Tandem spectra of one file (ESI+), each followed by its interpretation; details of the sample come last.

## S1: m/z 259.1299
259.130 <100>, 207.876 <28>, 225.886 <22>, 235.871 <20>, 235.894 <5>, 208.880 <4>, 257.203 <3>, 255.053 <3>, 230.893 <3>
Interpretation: Likely inorganic or metal-containing ion. Confidence 0.80. Retention 5.3 min.

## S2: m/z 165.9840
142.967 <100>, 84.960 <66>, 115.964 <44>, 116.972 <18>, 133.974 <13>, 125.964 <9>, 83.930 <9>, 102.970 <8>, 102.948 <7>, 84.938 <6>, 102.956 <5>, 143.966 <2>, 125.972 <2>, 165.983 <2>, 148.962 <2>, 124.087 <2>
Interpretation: Likely inorganic or metal-containing ion. Confidence 0.80. Retention 4.3 min.

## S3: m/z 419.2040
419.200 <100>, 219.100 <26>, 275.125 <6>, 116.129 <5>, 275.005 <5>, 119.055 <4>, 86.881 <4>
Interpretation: Ranked ion formulas (unconfirmed): C21H32NaO7+, score 0.12. Retention 5.1 min.

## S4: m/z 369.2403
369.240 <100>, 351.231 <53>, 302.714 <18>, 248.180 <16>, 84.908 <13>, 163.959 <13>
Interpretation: Best ion formula, uncertain: C22H34NaO3+. Retention 6.7 min.

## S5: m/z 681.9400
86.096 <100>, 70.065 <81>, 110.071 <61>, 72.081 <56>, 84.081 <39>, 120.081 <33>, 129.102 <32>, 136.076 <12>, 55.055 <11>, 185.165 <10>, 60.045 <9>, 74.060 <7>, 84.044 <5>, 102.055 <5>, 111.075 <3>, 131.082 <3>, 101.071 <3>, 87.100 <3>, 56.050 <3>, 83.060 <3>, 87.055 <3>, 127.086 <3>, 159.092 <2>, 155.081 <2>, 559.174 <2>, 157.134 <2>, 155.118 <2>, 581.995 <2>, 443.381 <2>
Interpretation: Low-mass fragments fit 136.076 C8H10NO+, 129.102 C6H13N2O+, 120.081 C8H10N+, 110.071 C5H8N3+, 86.096 C5H12N+, 84.081 C5H10N+, 74.060 C3H8NO+, 72.081 C4H10N+, 70.065 C4H8N+, 60.045 C2H6NO+, 55.055 C4H7+. Often a marker: 120.081 (phenylalanine immonium), 110.071 (histidine immonium), 86.096 (leucine or isoleucine immonium); isomers are possible. Retention 4.4 min.

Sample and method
Sample origin: Mus musculus
Acquired on: Q Exactive
Study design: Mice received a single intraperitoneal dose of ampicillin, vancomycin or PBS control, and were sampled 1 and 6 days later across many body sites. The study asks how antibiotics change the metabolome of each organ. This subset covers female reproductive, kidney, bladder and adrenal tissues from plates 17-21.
Sex: female
Extract: methanol-water (1:1)
Method: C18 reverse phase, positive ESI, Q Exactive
Material: uterus
Project: ABX 3D Mouse Plates 17-21
